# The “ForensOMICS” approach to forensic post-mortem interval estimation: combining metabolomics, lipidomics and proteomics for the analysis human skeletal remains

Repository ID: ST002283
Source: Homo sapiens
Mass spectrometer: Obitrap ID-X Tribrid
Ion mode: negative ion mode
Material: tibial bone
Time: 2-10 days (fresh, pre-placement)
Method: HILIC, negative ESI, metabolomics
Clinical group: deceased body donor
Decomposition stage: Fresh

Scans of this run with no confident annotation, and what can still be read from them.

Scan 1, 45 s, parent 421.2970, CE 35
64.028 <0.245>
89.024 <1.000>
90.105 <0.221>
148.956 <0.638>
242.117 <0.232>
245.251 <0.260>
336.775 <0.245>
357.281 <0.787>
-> Losses from the precursor: CH2O2 + H2O to 357.281.

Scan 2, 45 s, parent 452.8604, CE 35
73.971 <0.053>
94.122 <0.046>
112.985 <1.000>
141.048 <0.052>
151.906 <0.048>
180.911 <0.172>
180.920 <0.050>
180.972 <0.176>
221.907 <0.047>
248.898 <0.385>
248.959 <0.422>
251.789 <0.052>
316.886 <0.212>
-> Likely inorganic or metal-containing ion. The spectrum may be mixed.

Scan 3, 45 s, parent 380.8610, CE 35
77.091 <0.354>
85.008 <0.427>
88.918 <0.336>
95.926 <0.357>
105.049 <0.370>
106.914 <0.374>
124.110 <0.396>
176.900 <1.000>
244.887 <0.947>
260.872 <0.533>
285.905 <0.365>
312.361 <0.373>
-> Likely inorganic or metal-containing ion. The spectrum may be mixed.
